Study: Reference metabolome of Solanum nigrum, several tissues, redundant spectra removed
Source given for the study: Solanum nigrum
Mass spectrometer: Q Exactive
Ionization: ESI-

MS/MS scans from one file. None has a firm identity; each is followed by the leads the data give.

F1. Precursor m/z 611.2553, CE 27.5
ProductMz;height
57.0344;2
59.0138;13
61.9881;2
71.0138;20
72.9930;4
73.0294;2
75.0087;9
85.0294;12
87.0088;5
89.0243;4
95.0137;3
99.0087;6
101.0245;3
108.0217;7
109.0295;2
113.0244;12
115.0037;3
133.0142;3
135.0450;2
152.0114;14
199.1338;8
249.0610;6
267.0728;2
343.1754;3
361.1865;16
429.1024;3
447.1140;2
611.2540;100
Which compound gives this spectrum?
Best ion formula, uncertain: C26H43O16-. Confidence 0.80.
Peak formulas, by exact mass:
  57.0344: C3H5O-
  59.0138: C2H3O2-
  71.0138: C3H3O2-
  72.9930: C2HO3-
  73.0294: C3H5O2-
  75.0087: C2H3O3-
  85.0294: C4H5O2-
  87.0088: C3H3O3-
  89.0243: C3H5O3-
  95.0137: C5H3O2-
  99.0087: C4H3O3-
  101.0245: C4H5O3-
  108.0217: C6H4O2-•
  109.0295: C6H5O2-
  113.0244: C5H5O3-
  115.0037: C4H3O4-
  133.0142: C4H5O5-
  135.0450: C8H7O2-
  152.0114: C7H4O4-•
  199.1338: C11H19O3-
  267.0728: C9H15O9-
  611.2540: C26H43O16- precursor

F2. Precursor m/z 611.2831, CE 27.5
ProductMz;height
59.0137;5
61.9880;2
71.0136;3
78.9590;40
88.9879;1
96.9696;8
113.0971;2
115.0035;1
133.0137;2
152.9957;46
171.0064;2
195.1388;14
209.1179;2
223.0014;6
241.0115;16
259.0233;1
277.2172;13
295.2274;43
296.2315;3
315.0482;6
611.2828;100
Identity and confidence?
Probably PI 18:1, C27H49O13P, as [M-H]-. Confidence 0.72.
Peak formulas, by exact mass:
  59.0137: C2H3O2-
  71.0136: C3H3O2-
  78.9590: O3P-
  96.9696: H2O4P-
  133.0137: C4H5O5-
  152.9957: C3H6O5P-
  195.1388: C12H19O2-
  209.1179: C12H17O3-
  223.0014: C6H8O7P-
  277.2172: C18H29O2-
  611.2828: C27H48O13P- precursor

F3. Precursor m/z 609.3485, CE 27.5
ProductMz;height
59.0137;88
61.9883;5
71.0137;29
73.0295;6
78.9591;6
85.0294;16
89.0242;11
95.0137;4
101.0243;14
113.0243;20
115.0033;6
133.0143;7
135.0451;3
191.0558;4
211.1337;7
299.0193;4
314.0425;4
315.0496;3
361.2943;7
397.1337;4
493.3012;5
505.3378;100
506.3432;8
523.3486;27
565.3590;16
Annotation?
C29H53O13-; most likely C29H54O13 as [M-H]-. No structure assigned. Confidence 0.85.
Peak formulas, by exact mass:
  59.0137: C2H3O2-
  71.0137: C3H3O2-
  73.0295: C3H5O2-
  85.0294: C4H5O2-
  89.0242: C3H5O3-
  95.0137: C5H3O2-
  101.0243: C4H5O3-
  113.0243: C5H5O3-
  115.0033: C4H3O4-
  133.0143: C4H5O5-
  211.1337: C12H19O3-
  523.3486: C26H51O10- loss of C3H2O3
  565.3590: C28H53O11- loss of CO2
